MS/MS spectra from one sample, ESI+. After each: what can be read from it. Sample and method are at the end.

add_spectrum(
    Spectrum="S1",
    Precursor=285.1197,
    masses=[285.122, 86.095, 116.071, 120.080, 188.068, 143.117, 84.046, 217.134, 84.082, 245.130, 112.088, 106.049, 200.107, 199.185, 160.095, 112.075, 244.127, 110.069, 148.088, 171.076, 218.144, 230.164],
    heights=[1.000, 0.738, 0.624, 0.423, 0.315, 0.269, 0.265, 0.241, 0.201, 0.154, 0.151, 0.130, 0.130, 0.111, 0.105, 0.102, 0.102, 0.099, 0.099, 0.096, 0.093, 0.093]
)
By mass alone: 120.080 C8H10N+, 116.071 C5H10NO2+, 106.049 C3H8NO3+, 86.095 C5H12N+. No formula scored well. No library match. Eluted at 114 s.

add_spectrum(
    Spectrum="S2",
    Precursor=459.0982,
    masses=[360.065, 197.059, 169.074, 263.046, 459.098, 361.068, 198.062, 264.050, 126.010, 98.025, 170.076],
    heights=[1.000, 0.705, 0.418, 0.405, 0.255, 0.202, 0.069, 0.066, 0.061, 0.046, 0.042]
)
Tentative formulas, best first: C23H18F3N2O3S+ 0.60. If right, neutral C23H17F3N2O3S, [M+H]+. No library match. Eluted at 152 s.

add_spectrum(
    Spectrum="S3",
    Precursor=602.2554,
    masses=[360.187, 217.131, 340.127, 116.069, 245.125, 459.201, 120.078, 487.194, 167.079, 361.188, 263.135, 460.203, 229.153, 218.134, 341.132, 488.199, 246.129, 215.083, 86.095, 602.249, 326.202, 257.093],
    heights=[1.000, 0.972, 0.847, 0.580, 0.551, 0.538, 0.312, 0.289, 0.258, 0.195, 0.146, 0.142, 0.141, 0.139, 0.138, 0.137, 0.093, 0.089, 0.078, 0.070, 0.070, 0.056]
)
By mass alone: 116.069 C5H10NO2+, 86.095 C5H12N+. No formula scored well. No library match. Eluted at 169 s.

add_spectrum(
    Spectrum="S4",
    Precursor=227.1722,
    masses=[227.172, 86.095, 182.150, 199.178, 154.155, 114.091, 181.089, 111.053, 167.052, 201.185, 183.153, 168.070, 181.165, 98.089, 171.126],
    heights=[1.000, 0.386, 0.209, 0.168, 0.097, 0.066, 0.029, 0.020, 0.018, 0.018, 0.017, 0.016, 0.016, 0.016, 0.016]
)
Neutral losses: CH3NO to 182.150. By mass alone: 86.095 C5H12N+. No formula scored well. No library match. Eluted at 170 s.

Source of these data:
Study organism: Homo sapiens
Instrument: maXis
Material: culture supernatant
Setting: aerobic
Medium: tryptic soy broth
Extract: SPE, 100% methanol elution
Method: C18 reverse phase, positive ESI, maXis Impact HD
Strain: Streptococcus sp. ACC21
Data set: HMP cultures full set
Repository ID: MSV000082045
